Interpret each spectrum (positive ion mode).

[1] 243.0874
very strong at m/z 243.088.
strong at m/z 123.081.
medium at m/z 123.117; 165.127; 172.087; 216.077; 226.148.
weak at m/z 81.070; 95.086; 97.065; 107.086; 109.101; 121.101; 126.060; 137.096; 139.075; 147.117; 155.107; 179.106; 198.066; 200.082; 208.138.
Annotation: Ion formula C12H11N4O2+; adduct and structure open. A better scan would help confirm this. Eluted at 5.4 min.

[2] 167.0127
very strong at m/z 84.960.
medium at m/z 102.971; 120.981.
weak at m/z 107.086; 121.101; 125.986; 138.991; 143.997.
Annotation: Reads as inorganic or metal-containing ion. Eluted at 5.4 min.

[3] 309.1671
very strong at m/z 309.169 [precursor].
strong at m/z 117.091 [C6H13O2+].
medium at m/z 251.125 [C12H20NaO4+].
weak at m/z 97.065 [C6H9O+]; 99.081 [C6H11O+]; 111.081 [C7H11O+]; 115.076 [C6H11O2+]; 123.042 [C5H8NaO2+]; 123.081; 135.081 [C9H11O+]; 139.076 [C8H11O2+]; 163.111 [C9H16NaO+]; 175.133 [C9H19O3+]; 205.120 [C11H18NaO2+]; 221.132; 221.151 [C12H22NaO2+]; 233.115 [C12H18NaO3+]; 245.069; 249.110 [C12H18NaO4+]; 263.081; 263.162 [C14H24NaO3+]; 291.159.
Annotation: Tentative composition C15H26NaO5+. Eluted at 5.4 min.

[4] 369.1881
very strong at m/z 295.152 [C14H24NaO5+]; 369.187 [precursor].
medium at m/z 123.081; 183.063 [C7H12NaO4+]; 217.120 [C12H18NaO2+]; 237.109 [C11H18NaO4+]; 309.167; 311.183 [C15H28NaO5+].
weak at m/z 95.086; 97.065 [C6H9O+]; 99.044 [C5H7O2+]; 123.042 [C5H8NaO2+]; 137.096; 139.075 [C8H11O2+]; 151.073; 177.090 [C9H14NaO2+]; 179.068; 179.106; 181.083 [C8H14NaO3+]; 221.115; 235.130 [C12H20NaO3+]; 251.125.
Annotation: Tentative composition C17H30NaO7+. Eluted at 5.4 min.

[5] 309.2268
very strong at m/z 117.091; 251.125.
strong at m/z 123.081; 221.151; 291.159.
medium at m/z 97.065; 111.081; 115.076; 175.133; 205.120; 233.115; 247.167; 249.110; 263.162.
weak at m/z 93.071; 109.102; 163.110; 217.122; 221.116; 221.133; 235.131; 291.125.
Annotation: Tentative composition C15H33O6+. A better scan would help confirm this. Eluted at 5.5 min.

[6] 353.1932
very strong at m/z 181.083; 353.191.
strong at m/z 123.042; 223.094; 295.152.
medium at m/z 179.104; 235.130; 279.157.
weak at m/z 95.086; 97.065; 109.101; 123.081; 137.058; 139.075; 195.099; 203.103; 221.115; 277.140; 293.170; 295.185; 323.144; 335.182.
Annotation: Small ions: 97.065 C6H9O+. No confident formula. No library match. Eluted at 5.5 min.

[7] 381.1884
very strong at m/z 381.188 [precursor].
medium at m/z 194.115; 293.171.
weak at m/z 95.086 [C7H11+]; 97.065 [C6H9O+]; 109.065 [C7H9O+]; 109.102 [C8H13+]; 123.042 [C5H8NaO2+]; 123.081; 179.069 [C8H12NaO3+]; 181.084 [C8H14NaO3+]; 209.079 [C9H14NaO4+]; 210.110; 235.095 [C11H16NaO4+]; 237.110 [C11H18NaO4+]; 253.142 [C12H22NaO4+]; 293.136 [C14H22NaO5+]; 307.151 [C15H24NaO5+]; 321.167 [C16H26NaO5+]; 323.184 [C16H28NaO5+]; 335.183 [C17H28NaO5+]; 363.178 [C18H28NaO6+].
Annotation: Likely formula C18H30O7 ([M+Na]+, ion C18H30NaO7+). Eluted at 5.5 min.

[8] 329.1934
very strong at m/z 329.194 [precursor].
medium at m/z 114.092; 183.063 [C7H12NaO4+]; 197.115 [C9H18NaO3+].
weak at m/z 95.048 [C4H8NaO+]; 95.086 [C7H11+]; 97.065 [C6H9O+]; 99.045 [C5H7O2+]; 101.060 [C5H9O2+]; 111.081 [C7H11O+]; 115.075 [C6H11O2+]; 121.101; 123.081; 125.060 [C7H9O2+]; 138.065; 139.074 [C6H12NaO2+]; 155.068 [C6H12NaO3+]; 179.106 [C11H15O2+]; 181.083 [C8H14NaO3+]; 211.131 [C10H20NaO3+]; 213.110 [C9H18NaO4+]; 228.160.
Annotation: Tentative composition C15H30NaO6+. Another ion of the same compound would help confirm this. Eluted at 5.5 min.

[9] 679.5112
very strong at m/z 679.511 [precursor].
strong at m/z 209.165 [C12H21N2O+]; 210.149 [C12H20NO2+].
medium at m/z 100.112 [C6H14N+]; 182.154 [C11H20NO+]; 661.500.
weak at m/z 83.086 [C6H11+]; 111.045 [C6H7O2+]; 114.092 [C6H12NO+]; 127.087 [C6H11N2O+]; 128.071 [C6H10NO2+]; 139.087 [C7H11N2O+]; 226.191 [C12H24N3O+]; 227.175 [C12H23N2O2+]; 228.159 [C12H22NO3+]; 309.255 [C18H33N2O2+]; 326.279; 336.227; 337.213 [C18H29N2O4+]; 435.331 [C19H43N6O5+]; 436.317; 452.359 [C24H46N5O3+].
Annotation: Tentatively O=C1CCCCC(=O)NCCCCCCNC(=O)CCCCC(=O)NCCCCCCNC(=O)CCCCC(=O)NCCCCCCN1 or a related isomer (C36H66N6O6, [M+H]+). Class: Lactams. Eluted at 5.5 min.
Candidates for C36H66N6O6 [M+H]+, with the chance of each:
O=C1CCCCC(=O)NCCCCCCNC(=O)CCCCC(=O)NCCCCCCNC(=O)CCCCC(=O)NCCCCCCN1 35%
something else 65%

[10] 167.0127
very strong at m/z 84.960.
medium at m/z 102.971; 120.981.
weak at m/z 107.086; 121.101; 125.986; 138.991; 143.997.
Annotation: Reads as inorganic or metal-containing ion. Eluted at 5.5 min.

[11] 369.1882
very strong at m/z 295.152 [C14H24NaO5+]; 369.187 [precursor].
strong at m/z 237.110 [C11H18NaO4+].
medium at m/z 123.042 [C5H8NaO2+]; 123.081; 139.075 [C8H11O2+]; 181.084 [C8H14NaO3+]; 183.063 [C7H12NaO4+]; 217.120 [C12H18NaO2+]; 309.167 [C15H26NaO5+]; 311.182.
weak at m/z 97.065 [C6H9O+]; 99.044 [C5H7O2+]; 111.081 [C7H11O+]; 137.096; 151.074 [C7H12NaO2+]; 179.105 [C9H16NaO2+]; 221.116 [C11H18NaO3+]; 235.131 [C12H20NaO3+]; 251.126 [C12H20NaO4+]; 277.178 [C15H26NaO3+]; 295.188 [C15H28NaO4+].
Annotation: Tentative composition C17H30NaO7+. Eluted at 5.5 min.

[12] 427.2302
very strong at m/z 295.151 [C14H24NaO5+]; 427.231 [precursor].
strong at m/z 114.092; 409.230.
medium at m/z 123.042 [C5H8NaO2+]; 179.105 [C9H16NaO2+]; 181.083 [C8H14NaO3+]; 183.063 [C7H12NaO4+]; 237.109; 309.167; 369.225 [C18H34NaO6+].
weak at m/z 96.082; 121.102; 123.081; 139.073 [C6H12NaO2+]; 195.100 [C9H16NaO3+]; 213.111 [C9H18NaO4+]; 228.160; 235.132 [C12H20NaO3+]; 255.122; 275.162 [C15H24NaO3+]; 367.207.
Annotation: Likely formula C20H36O8 ([M+Na]+, ion C20H36NaO8+). Eluted at 5.5 min.
Candidates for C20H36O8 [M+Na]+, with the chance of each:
CC1CC(O)(CO)C(=O)C(C)C(O)C(C)C(C)OC(=O)C(C)C(O)C(C)C1O 7%
CCC1OC(=O)C(C)C(O)C(C)C(O)C(C)(O)CC(C)C(=O)C(C)C(O)C1O (in silico) 3%
something else 90%

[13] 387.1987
very strong at m/z 387.199 [precursor].
strong at m/z 255.120 [C11H20NaO5+].
medium at m/z 123.042 [C5H8NaO2+]; 181.083 [C8H14NaO3+]; 183.063 [C7H12NaO4+]; 195.099 [C9H16NaO3+].
weak at m/z 80.023; 95.047 [C4H8NaO+]; 95.085; 97.064 [C6H9O+]; 115.075 [C6H11O2+]; 121.101; 123.081; 125.021 [C4H6NaO3+]; 137.056; 138.065; 139.073 [C6H12NaO2+]; 165.052 [C7H10NaO3+]; 179.104 [C9H16NaO2+]; 197.078 [C8H14NaO4+]; 197.115 [C9H18NaO3+]; 255.156.
Annotation: Likely formula C17H32O8 ([M+Na]+, ion C17H32NaO8+). Eluted at 5.6 min.

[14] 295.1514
very strong at m/z 295.152 [precursor].
strong at m/z 123.042 [C5H8NaO2+]; 181.083 [C8H14NaO3+].
medium at m/z 123.081.
weak at m/z 90.977; 97.065 [C6H9O+]; 99.044 [C5H7O2+]; 109.101 [C8H13+]; 119.086 [C9H11+]; 121.102; 137.058 [C6H10NaO2+]; 137.096; 139.075 [C8H11O2+]; 159.117 [C12H15+]; 179.106; 221.115 [C11H18NaO3+]; 231.138; 235.131 [C12H20NaO3+]; 237.110 [C11H18NaO4+]; 237.146 [C12H22NaO3+]; 259.133; 277.142 [C14H22NaO4+].
Annotation: Tentative composition C14H24NaO5+. A better scan would help confirm this. Eluted at 5.6 min.

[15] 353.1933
very strong at m/z 353.193 [precursor].
strong at m/z 181.083 [C8H14NaO3+]; 295.152 [C14H24NaO5+].
medium at m/z 123.042 [C5H8NaO2+]; 223.094 [C10H16NaO4+]; 235.130 [C12H20NaO3+]; 279.157 [C14H24NaO4+].
weak at m/z 95.086 [C7H11+]; 97.065 [C6H9O+]; 123.081; 137.058 [C6H10NaO2+]; 137.096; 139.075 [C8H11O2+]; 179.104 [C9H16NaO2+]; 195.099 [C9H16NaO3+]; 203.104 [C11H16NaO2+]; 221.115 [C11H18NaO3+]; 277.140; 293.172 [C15H26NaO4+]; 295.186; 323.145; 335.182.
Annotation: Likely formula C17H30O6 ([M+Na]+, ion C17H30NaO6+). Eluted at 5.6 min.

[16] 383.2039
very strong at m/z 383.203 [precursor].
strong at m/z 251.125 [C12H20NaO4+]; 295.151 [C14H24NaO5+].
medium at m/z 97.065 [C6H9O+]; 123.081; 181.084 [C8H14NaO3+]; 193.084 [C9H14NaO3+]; 211.094 [C9H16NaO4+]; 323.183 [C16H28NaO5+].
weak at m/z 101.060 [C5H9O2+]; 115.076 [C6H11O2+]; 121.101; 123.042 [C5H8NaO2+]; 124.084; 137.058 [C6H10NaO2+]; 139.075 [C8H11O2+]; 179.105 [C9H16NaO2+]; 183.063 [C7H12NaO4+]; 195.099 [C9H16NaO3+]; 237.110 [C11H18NaO4+]; 265.141 [C13H22NaO4+]; 309.167.
Annotation: Likely formula C18H32O7 ([M+Na]+, ion C18H32NaO7+). Eluted at 5.6 min.

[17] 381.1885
very strong at m/z 381.188 [precursor].
medium at m/z 194.115; 293.172 [C15H26NaO4+]; 363.178 [C18H28NaO6+].
weak at m/z 97.065 [C6H9O+]; 99.044 [C5H7O2+]; 109.065 [C7H9O+]; 123.042 [C5H8NaO2+]; 123.080; 137.058 [C6H10NaO2+]; 139.075 [C8H11O2+]; 179.068 [C8H12NaO3+]; 181.084 [C8H14NaO3+]; 193.084 [C9H14NaO3+]; 209.079 [C9H14NaO4+]; 210.110; 253.142 [C12H22NaO4+]; 293.136 [C14H22NaO5+]; 307.152 [C15H24NaO5+]; 323.147 [C15H24NaO6+]; 335.184 [C17H28NaO5+]; 345.169.
Annotation: Likely formula C18H30O7 ([M+Na]+, ion C18H30NaO7+). Eluted at 5.6 min.

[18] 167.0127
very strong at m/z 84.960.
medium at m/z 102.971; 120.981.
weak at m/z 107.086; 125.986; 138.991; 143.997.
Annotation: Reads as inorganic or metal-containing ion. Eluted at 5.6 min.

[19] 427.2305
very strong at m/z 295.151 [C14H24NaO5+].
strong at m/z 114.092; 409.231.
medium at m/z 123.042 [C5H8NaO2+]; 139.074 [C6H12NaO2+]; 179.105 [C9H16NaO2+]; 181.083; 183.063 [C7H12NaO4+]; 309.168 [C15H26NaO5+]; 367.208.
weak at m/z 96.081; 97.065 [C6H9O+]; 123.080; 137.058 [C6H10NaO2+]; 195.099 [C9H16NaO3+]; 197.079 [C8H14NaO4+]; 228.159; 235.130 [C12H20NaO3+]; 237.110 [C11H18NaO4+]; 255.120 [C11H20NaO5+]; 275.162 [C15H24NaO3+]; 369.224.
Annotation: Likely formula C20H36O8 ([M+Na]+, ion C20H36NaO8+). Eluted at 5.6 min.
Candidates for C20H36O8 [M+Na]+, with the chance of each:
CC1CC(O)(CO)C(=O)C(C)C(O)C(C)C(C)OC(=O)C(C)C(O)C(C)C1O 7%
CCC1OC(=O)C(C)C(O)C(C)C(O)C(C)(O)CC(C)C(=O)C(C)C(O)C1O (in silico) 3%
something else 90%

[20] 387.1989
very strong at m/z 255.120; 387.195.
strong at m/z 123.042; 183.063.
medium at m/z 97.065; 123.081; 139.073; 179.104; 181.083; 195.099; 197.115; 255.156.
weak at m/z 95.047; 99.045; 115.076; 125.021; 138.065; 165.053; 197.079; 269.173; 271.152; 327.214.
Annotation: Precursor loses C5H8O4 to 255.156. Small ions: 115.076 C6H11O2+, 99.045 C5H7O2+, 97.065 C6H9O+. Candidate ion formulas, none certain: C17H32NaO8+ (95% of fragment height). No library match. Eluted at 5.7 min.

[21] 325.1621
very strong at m/z 325.162 [precursor].
medium at m/z 97.065 [C6H9O+]; 123.042 [C5H8NaO2+]; 123.081; 137.096; 139.075 [C8H11O2+]; 181.084 [C8H14NaO3+]; 193.084 [C9H14NaO3+]; 307.152 [C15H24NaO5+].
weak at m/z 95.086 [C7H11+]; 109.065 [C7H9O+]; 111.081 [C7H11O+]; 113.060 [C6H9O2+]; 119.085 [C9H11+]; 121.101; 169.087 [C9H13O3+]; 179.106 [C11H15O2+]; 183.063 [C7H12NaO4+]; 237.110 [C11H18NaO4+]; 251.126 [C12H20NaO4+]; 265.142 [C13H22NaO4+]; 267.120 [C12H20NaO5+].
Annotation: Tentative composition C15H26NaO6+. Eluted at 5.7 min.

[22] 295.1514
very strong at m/z 295.152 [precursor].
strong at m/z 123.042 [C5H8NaO2+].
medium at m/z 90.977; 123.081; 181.084 [C8H14NaO3+]; 235.130 [C12H20NaO3+]; 237.110 [C11H18NaO4+]; 237.146 [C12H22NaO3+].
weak at m/z 95.086 [C7H11+]; 97.065 [C6H9O+]; 99.044 [C5H7O2+]; 109.101 [C8H13+]; 114.092; 121.102; 137.058 [C6H10NaO2+]; 137.096; 139.075 [C8H11O2+]; 158.964; 159.117 [C12H15+]; 179.106 [C11H15O2+]; 231.138; 277.143.
Annotation: Tentative composition C14H24NaO5+. A better scan would help confirm this. Eluted at 5.7 min.

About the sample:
Source given for the study: environmental samples
Mass spectrometer: Q Exactive
Method: positive mode
Project: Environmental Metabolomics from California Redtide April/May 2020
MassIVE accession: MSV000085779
